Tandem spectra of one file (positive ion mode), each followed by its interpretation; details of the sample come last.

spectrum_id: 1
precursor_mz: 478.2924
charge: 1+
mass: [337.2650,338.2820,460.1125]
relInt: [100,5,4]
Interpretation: Tentative composition C23H45NO7P+. A better scan would help confirm this. Retention 40.5 min. CE 35.
Annotated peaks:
  338.2820 C17H41NO3P+

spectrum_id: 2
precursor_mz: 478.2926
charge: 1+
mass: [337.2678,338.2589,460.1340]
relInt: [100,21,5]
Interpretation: Tentatively the lipid LPE 18:2 (C23H44NO7P, [M+H]+). Retention 40.5 min. CE 35.

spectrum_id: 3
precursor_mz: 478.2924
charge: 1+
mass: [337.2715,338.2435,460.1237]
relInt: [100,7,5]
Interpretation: Tentative composition C23H45NO7P+. A better scan would help confirm this. Retention 40.4 min. CE 35.
Annotated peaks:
  337.2715 C21H37O3+
  338.2435 C16H37NO4P+

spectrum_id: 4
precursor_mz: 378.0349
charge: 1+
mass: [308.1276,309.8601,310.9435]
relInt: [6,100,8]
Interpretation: Reads as inorganic or metal-containing ion. A better scan would help confirm this. Retention 40.4 min. CE 35.

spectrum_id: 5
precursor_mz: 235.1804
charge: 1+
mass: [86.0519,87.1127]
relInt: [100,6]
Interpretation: Tentative composition C14H23N2O+. Much of the strong signal is not assigned to this ion. Retention 40.4 min. CE 35.

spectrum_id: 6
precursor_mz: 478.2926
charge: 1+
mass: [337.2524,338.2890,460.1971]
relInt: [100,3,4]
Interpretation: Tentatively the lipid LPE 18:2 (C23H44NO7P, [M+H]+). A better scan would help confirm this. Retention 40.4 min. CE 35.

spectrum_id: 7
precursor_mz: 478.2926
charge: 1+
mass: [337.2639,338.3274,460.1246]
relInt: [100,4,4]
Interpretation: Tentative composition C23H45NO7P+. Retention 40.5 min. CE 35.

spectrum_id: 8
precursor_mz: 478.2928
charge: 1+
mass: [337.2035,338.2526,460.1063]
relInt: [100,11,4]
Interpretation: Tentatively the lipid LPE 18:2 (C23H44NO7P, [M+H]+). A better scan would help confirm this. Retention 40.5 min. CE 35.

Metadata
Listed for the study as a whole: Jatropha curcas, blank sample
Instrument: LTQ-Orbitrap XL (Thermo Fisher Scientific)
Run details: organism: Jatropha curcas; tissue: fruit; isolate: KDRI2022_SE15_JC0002; dev stage: stage 2
Title: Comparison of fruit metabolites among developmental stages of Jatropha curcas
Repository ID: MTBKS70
